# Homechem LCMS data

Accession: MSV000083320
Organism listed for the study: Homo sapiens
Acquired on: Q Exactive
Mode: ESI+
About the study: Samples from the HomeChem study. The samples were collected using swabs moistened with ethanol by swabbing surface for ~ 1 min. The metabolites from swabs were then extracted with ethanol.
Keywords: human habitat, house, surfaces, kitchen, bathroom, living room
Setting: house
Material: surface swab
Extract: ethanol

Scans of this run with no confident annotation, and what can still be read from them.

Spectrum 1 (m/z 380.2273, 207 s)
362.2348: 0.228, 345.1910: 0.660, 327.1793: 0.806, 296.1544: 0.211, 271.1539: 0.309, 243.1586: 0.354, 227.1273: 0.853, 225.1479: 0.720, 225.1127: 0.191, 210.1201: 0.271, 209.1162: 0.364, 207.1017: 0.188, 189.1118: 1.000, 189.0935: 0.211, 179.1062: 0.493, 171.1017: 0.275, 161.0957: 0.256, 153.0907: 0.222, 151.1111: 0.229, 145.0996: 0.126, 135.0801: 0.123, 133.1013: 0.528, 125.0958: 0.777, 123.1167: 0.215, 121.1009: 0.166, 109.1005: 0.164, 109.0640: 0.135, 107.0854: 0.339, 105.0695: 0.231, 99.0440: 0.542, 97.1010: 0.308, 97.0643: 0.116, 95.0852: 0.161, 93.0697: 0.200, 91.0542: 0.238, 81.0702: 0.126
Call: Neutral losses: H2O + NH3 to 345.1910. Candidate ion formulas, none certain: C17H34NO8+ (83% of fragment height). If right, neutral C17H30O8, [M+NH4]+. Assuming C17H34NO8+: peaks explained: 345.1910 C17H29O7+, 327.1793 C17H27O6+, 271.1539 C14H23O5+, 243.1586 C13H23O4+, 209.1162 C12H17O3+, 207.1017 C12H15O3+, 189.1118 C9H17O4+, 179.1062 C11H15O2+, 171.1017 C9H15O3+, 161.0957 C11H13O+, 153.0907 C9H13O2+, 151.1111 C10H15O+, 133.1013 C10H13+, 123.1167 C9H15+, 109.1005 C8H13+, 109.0640 C7H9O+, 107.0854 C8H11+, 105.0695 C8H9+, 99.0440 C5H7O2+, 97.1010 C7H13+, 97.0643 C6H9O+, 95.0852 C7H11+, 93.0697 C7H9+, 91.0542 C7H7+, 81.0702 C6H9+.

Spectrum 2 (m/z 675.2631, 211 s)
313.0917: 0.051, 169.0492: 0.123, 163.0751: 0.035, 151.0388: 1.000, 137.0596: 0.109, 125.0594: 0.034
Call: [M+H]+ of C34H42O14; a weak lead is COc1cc(CC(CO)C(CO)Cc2ccc(OC3OC(COC(=O)c4ccc(O)c(OC)c4)C(O)C(O)C3O)c(OC)c2)ccc1O or something close to it. Likely class: Lignan glycosides.
Structure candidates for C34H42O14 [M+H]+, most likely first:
  COc1cc(CC(CO)C(CO)Cc2ccc(OC3OC(COC(=O)c4ccc(O)c(OC)c4)C(O)C(O)C3O)c(OC)c2)ccc1O (0.41)
  other (0.59)
Assigned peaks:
  m/z 137.0596 C8H9O2+
  m/z 151.0388 C8H7O3+
  m/z 169.0492 C8H9O4+
  m/z 313.0917 C14H17O8+

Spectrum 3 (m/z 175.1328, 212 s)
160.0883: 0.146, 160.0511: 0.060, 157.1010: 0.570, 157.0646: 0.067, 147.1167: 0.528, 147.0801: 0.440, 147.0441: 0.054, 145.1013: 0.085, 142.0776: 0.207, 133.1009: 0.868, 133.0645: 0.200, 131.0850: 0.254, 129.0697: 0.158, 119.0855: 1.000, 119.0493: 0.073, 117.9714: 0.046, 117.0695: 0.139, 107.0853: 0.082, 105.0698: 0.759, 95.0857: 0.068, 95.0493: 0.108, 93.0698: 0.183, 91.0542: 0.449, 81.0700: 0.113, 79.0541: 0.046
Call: C9H19O3+; most likely C9H18O3 as [M+H]+. No structure assigned.

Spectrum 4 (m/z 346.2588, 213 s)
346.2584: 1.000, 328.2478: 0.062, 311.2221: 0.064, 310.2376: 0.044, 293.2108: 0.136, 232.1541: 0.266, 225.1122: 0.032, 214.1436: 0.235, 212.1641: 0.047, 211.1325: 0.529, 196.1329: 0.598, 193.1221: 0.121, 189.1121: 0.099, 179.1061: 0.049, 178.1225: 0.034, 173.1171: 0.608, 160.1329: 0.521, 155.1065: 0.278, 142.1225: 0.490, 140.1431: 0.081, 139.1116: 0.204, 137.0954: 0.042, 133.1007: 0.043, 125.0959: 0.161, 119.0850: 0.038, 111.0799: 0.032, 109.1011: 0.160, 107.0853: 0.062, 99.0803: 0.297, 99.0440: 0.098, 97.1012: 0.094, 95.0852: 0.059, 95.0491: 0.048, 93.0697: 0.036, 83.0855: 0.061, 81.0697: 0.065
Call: C18H36NO5+; most likely C18H35NO5 as [M+H]+. No structure assigned.
Assigned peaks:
  m/z 81.0697 C6H9+
  m/z 83.0855 C6H11+
  m/z 93.0697 C7H9+
  m/z 95.0491 C6H7O+
  m/z 95.0852 C7H11+
  m/z 97.1012 C7H13+
  m/z 99.0440 C5H7O2+
  m/z 99.0803 C6H11O+
  m/z 107.0853 C8H11+
  m/z 109.1011 C8H13+
  m/z 111.0799 C7H11O+
  m/z 119.0850 C9H11+
  m/z 133.1007 C10H13+
  m/z 137.0954 C9H13O+
  m/z 139.1116 C9H15O+
  m/z 140.1431 C9H18N+
  m/z 142.1225 C8H16NO+
  m/z 155.1065 C9H15O2+
  m/z 160.1329 C8H18NO2+
  m/z 173.1171 C9H17O3+
  m/z 178.1225 C11H16NO+
  m/z 179.1061 C11H15O2+
  m/z 189.1121 C9H17O4+
  m/z 212.1641 C12H22NO2+
  m/z 214.1436 C11H20NO3+
  m/z 232.1541 C11H22NO4+
  m/z 293.2108 C18H29O3+
  m/z 310.2376 C18H32NO3+
  m/z 311.2221 C18H31O4+
  m/z 328.2478 C18H34NO4+
  m/z 346.2584 C18H36NO5+ precursor

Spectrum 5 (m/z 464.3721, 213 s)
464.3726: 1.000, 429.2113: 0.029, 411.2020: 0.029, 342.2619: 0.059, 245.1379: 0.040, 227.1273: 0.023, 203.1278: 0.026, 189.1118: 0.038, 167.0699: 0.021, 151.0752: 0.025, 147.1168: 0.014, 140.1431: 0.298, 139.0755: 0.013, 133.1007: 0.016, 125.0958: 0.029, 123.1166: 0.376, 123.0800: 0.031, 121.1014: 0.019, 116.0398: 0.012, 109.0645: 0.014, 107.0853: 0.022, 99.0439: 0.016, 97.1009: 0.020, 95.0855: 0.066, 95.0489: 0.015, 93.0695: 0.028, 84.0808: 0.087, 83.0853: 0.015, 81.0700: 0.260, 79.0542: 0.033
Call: Best ion formula, uncertain: C28H50NO4+.
Assigned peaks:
  m/z 79.0542 C6H7+
  m/z 81.0700 C6H9+
  m/z 83.0853 C6H11+
  m/z 84.0808 C5H10N+
  m/z 93.0695 C7H9+
  m/z 95.0489 C6H7O+
  m/z 95.0855 C7H11+
  m/z 97.1009 C7H13+
  m/z 99.0439 C5H7O2+
  m/z 107.0853 C8H11+
  m/z 123.1166 C9H15+
  m/z 133.1007 C10H13+
  m/z 140.1431 C9H18N+
  m/z 151.0752 C9H11O2+
  m/z 167.0699 C9H11O3+
  m/z 189.1118 C9H17O4+
  m/z 203.1278 C10H19O4+
  m/z 227.1273 C12H19O4+
  m/z 342.2619 C19H36NO4+
  m/z 464.3726 C28H50NO4+ precursor

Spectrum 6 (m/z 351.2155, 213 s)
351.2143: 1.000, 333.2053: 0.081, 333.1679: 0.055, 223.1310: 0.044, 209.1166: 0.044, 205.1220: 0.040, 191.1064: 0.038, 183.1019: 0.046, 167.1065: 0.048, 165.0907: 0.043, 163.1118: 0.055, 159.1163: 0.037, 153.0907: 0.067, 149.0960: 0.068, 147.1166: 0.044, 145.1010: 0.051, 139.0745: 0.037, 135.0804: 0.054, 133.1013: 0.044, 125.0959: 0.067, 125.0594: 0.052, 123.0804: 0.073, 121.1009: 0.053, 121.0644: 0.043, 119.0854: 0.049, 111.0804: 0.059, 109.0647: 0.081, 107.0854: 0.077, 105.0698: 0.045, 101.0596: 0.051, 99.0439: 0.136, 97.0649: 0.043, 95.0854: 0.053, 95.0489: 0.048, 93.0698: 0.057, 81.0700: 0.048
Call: The ion is C20H31O5+. This scan alone may not settle the call.
Assigned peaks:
  m/z 81.0700 C6H9+
  m/z 93.0698 C7H9+
  m/z 95.0489 C6H7O+
  m/z 95.0854 C7H11+
  m/z 97.0649 C6H9O+
  m/z 99.0439 C5H7O2+
  m/z 101.0596 C5H9O2+
  m/z 105.0698 C8H9+
  m/z 107.0854 C8H11+
  m/z 109.0647 C7H9O+
  m/z 111.0804 C7H11O+
  m/z 119.0854 C9H11+
  m/z 121.0644 C8H9O+
  m/z 125.0594 C7H9O2+
  m/z 133.1013 C10H13+
  m/z 139.0745 C8H11O2+
  m/z 145.1010 C11H13+
  m/z 147.1166 C11H15+
  m/z 149.0960 C10H13O+
  m/z 153.0907 C9H13O2+
  m/z 159.1163 C12H15+
  m/z 163.1118 C11H15O+
  m/z 165.0907 C10H13O2+
  m/z 167.1065 C10H15O2+
  m/z 183.1019 C10H15O3+
  m/z 191.1064 C12H15O2+
  m/z 205.1220 C13H17O2+
  m/z 209.1166 C12H17O3+
  m/z 333.2053 C20H29O4+
  m/z 351.2143 C20H31O5+ precursor

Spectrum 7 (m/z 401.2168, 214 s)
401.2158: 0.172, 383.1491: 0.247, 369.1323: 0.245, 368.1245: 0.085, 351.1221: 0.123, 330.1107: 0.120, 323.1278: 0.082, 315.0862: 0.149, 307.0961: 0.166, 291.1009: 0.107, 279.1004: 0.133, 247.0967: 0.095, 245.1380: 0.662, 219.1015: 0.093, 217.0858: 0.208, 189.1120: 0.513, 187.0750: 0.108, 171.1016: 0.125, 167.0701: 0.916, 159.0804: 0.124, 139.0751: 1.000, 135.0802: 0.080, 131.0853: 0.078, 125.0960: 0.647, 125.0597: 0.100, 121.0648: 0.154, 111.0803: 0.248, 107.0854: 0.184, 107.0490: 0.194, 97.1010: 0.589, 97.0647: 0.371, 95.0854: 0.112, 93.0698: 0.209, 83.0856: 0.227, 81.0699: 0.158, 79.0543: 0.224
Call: Best ion formula, uncertain: C20H33O8+. The call may need more than this one scan.
Assigned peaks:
  m/z 79.0543 C6H7+
  m/z 81.0699 C6H9+
  m/z 83.0856 C6H11+
  m/z 93.0698 C7H9+
  m/z 95.0854 C7H11+
  m/z 97.0647 C6H9O+
  m/z 97.1010 C7H13+
  m/z 107.0490 C7H7O+
  m/z 107.0854 C8H11+
  m/z 111.0803 C7H11O+
  m/z 121.0648 C8H9O+
  m/z 125.0597 C7H9O2+
  m/z 131.0853 C10H11+
  m/z 139.0751 C8H11O2+
  m/z 159.0804 C11H11O+
  m/z 167.0701 C9H11O3+
  m/z 171.1016 C9H15O3+
  m/z 187.0750 C12H11O2+
  m/z 189.1120 C9H17O4+
  m/z 217.0858 C13H13O3+
  m/z 219.1015 C13H15O3+
  m/z 245.1380 C12H21O5+
  m/z 401.2158 C20H33O8+ precursor

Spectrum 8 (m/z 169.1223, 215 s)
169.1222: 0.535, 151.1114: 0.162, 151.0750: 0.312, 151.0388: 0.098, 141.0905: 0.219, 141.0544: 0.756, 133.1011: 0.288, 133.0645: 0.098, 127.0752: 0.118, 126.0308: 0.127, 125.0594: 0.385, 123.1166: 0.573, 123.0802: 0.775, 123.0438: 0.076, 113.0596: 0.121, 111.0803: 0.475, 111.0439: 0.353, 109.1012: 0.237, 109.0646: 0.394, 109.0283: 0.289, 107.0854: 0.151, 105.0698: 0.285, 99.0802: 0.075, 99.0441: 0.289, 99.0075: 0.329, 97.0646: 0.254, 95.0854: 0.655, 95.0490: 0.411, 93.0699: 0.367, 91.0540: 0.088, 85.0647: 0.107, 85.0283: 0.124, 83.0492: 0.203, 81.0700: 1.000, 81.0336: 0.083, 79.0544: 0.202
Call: C10H17O2+; most likely C10H16O2 as [M+H]+. No structure assigned.
Assigned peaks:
  m/z 79.0544 C6H7+
  m/z 81.0336 C5H5O+
  m/z 81.0700 C6H9+
  m/z 83.0492 C5H7O+
  m/z 85.0283 C4H5O2+
  m/z 85.0647 C5H9O+
  m/z 91.0540 C7H7+
  m/z 93.0699 C7H9+
  m/z 95.0490 C6H7O+
  m/z 95.0854 C7H11+
  m/z 97.0646 C6H9O+
  m/z 99.0441 C5H7O2+
  m/z 99.0802 C6H11O+
  m/z 105.0698 C8H9+
  m/z 107.0854 C8H11+
  m/z 109.0646 C7H9O+
  m/z 109.1012 C8H13+
  m/z 111.0439 C6H7O2+
  m/z 111.0803 C7H11O+
  m/z 113.0596 C6H9O2+
  m/z 123.1166 C9H15+
  m/z 125.0594 C7H9O2+
  m/z 127.0752 C7H11O2+
  m/z 133.1011 C10H13+
  m/z 141.0905 C8H13O2+
  m/z 151.1114 C10H15O+
  m/z 169.1222 C10H17O2+ precursor
